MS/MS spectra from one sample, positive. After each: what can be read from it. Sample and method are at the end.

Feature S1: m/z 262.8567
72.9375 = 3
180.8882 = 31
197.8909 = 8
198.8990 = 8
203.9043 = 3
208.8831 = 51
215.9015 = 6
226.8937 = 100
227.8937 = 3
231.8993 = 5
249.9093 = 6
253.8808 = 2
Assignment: Reads as inorganic or metal-containing ion. Estimated probability 0.80. Retention time: 12.4 min.

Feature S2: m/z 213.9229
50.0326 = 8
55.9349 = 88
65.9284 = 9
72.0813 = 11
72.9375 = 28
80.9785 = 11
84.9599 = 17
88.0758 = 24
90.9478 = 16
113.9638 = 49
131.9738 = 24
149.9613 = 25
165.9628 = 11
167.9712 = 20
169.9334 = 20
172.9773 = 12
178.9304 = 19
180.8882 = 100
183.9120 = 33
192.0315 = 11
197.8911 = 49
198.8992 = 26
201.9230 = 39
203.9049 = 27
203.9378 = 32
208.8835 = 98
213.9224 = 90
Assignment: Reads as inorganic or metal-containing ion. Estimated probability 0.65. Retention time: 12.3 min.

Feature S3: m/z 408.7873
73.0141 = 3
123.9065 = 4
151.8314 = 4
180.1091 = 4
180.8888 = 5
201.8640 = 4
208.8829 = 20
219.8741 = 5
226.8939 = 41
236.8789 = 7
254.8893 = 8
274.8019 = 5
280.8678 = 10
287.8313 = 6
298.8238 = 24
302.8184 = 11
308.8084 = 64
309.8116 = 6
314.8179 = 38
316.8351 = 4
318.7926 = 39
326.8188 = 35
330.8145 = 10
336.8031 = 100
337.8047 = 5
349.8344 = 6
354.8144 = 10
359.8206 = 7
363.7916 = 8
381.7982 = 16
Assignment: Reads as inorganic or metal-containing ion. Estimated probability 0.80. Retention time: 12.3 min.

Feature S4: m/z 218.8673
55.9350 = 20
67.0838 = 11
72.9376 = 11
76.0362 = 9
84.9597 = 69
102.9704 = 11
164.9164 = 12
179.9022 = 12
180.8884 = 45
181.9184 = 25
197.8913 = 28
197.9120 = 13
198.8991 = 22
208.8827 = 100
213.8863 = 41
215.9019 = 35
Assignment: Reads as inorganic or metal-containing ion. Estimated probability 0.80. Retention time: 12.4 min.

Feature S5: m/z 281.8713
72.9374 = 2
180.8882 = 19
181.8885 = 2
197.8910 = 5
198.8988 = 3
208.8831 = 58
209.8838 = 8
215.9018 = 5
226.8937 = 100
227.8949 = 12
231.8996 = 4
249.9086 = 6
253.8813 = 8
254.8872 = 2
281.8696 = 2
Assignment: Reads as inorganic or metal-containing ion. Estimated probability 0.80. Retention time: 12.5 min.

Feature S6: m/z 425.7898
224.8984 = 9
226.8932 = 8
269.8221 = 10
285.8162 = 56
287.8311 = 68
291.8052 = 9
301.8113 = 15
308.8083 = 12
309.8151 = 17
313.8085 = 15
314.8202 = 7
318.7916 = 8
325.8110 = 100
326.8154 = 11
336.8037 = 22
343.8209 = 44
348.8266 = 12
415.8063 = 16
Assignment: Reads as inorganic or metal-containing ion. Estimated probability 0.65. Retention time: 12.3 min.

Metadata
Source given for the study: Bacteria
MS platform: Q Exactive
Strain: JB232
Data set: Cheese culture extracts 20190516
Tags: cheese, bacteria, siderophore
Repository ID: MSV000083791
